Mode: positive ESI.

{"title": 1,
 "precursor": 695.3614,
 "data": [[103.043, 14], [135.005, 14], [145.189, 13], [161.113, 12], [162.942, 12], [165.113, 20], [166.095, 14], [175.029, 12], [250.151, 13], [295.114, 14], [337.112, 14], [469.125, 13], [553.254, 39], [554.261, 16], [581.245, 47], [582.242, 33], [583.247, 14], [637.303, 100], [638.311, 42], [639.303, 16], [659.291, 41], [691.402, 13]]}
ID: Losses from the precursor: C4H8 to 639.303. Observed at 8.3 min.

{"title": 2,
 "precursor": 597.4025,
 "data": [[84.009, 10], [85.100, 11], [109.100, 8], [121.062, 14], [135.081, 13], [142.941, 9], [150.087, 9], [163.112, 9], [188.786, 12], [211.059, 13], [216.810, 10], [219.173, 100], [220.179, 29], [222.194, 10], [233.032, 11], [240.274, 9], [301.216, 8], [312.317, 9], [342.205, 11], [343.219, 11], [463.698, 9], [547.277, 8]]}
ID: Low-mass fragments fit 163.112 C11H15O+, 135.081 C9H11O+, 84.009 C3H2NO2+. Observed at 8.6 min.

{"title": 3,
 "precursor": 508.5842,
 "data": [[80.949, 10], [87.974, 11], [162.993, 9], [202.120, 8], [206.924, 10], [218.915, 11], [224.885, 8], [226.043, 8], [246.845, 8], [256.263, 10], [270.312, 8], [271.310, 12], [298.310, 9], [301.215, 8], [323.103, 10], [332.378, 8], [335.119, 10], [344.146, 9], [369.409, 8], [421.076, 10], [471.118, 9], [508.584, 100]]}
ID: Tentative composition C35H74N+. This scan alone may not settle the call. Observed at 9.1 min.

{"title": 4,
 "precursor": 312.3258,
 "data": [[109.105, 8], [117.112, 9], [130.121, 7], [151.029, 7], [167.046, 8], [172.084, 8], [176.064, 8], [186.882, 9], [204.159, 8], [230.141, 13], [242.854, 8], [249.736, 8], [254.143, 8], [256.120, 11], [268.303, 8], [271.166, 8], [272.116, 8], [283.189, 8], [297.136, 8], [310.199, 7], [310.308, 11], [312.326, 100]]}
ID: Tentative composition C20H42NO+. Observed at 9.2 min.

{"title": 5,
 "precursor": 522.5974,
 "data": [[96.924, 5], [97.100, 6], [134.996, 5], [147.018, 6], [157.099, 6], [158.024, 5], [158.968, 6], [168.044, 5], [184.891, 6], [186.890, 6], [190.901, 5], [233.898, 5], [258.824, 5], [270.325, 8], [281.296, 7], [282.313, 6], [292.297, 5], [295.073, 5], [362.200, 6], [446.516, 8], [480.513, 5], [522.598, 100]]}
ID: Tentative composition C36H76N+. Observed at 9.5 min.

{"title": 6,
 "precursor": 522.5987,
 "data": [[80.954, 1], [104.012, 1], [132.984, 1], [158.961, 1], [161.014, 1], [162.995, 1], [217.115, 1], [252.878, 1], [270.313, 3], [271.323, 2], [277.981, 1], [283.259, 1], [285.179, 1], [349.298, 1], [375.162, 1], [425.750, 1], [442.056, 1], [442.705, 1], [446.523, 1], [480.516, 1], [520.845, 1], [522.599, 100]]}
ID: Tentative composition C36H76N+. The call may need more than this one scan. Observed at 10.5 min.

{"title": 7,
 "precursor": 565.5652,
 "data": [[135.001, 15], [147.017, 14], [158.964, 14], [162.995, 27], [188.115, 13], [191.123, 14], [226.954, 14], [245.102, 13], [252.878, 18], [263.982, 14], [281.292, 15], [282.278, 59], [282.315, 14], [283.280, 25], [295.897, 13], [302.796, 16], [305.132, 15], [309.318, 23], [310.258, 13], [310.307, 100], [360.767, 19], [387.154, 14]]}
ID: Tentative composition C36H73N2O2+. Some main peaks are unassigned, so the spectrum may be mixed. Observed at 10.6 min.

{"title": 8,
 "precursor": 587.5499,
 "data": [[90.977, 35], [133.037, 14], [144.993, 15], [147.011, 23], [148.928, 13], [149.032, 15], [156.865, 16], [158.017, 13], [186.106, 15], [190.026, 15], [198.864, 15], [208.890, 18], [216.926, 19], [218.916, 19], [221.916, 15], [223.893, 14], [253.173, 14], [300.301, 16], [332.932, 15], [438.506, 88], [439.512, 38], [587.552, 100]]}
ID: Tentative composition C38H71N2O2+. Some main peaks are unassigned, so the spectrum may be mixed. Observed at 11.2 min.

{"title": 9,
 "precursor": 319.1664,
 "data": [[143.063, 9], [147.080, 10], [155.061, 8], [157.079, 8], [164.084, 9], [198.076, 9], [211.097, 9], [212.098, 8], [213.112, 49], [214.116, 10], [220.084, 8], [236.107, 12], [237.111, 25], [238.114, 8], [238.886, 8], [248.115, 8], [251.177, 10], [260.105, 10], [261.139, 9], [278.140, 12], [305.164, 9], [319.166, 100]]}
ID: Tentative composition C18H19N6+. This scan alone may not settle the call. Observed at 12.9 min.

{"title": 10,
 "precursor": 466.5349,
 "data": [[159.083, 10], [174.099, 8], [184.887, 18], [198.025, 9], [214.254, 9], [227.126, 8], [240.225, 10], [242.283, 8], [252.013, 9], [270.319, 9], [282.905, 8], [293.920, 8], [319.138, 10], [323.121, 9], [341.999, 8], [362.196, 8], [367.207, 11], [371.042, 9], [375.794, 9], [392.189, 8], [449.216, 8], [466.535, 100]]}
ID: Tentative composition C32H68N+. Observed at 13.0 min.

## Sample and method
Sample origin: Homo sapiens
Instrument: maXis
Preparation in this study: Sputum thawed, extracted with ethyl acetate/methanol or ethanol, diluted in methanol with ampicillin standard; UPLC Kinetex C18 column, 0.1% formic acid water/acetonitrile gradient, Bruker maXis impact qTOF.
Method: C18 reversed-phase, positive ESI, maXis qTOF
Material: mouth rinse
Dataset: Cross Sectional CF Sputum Samples
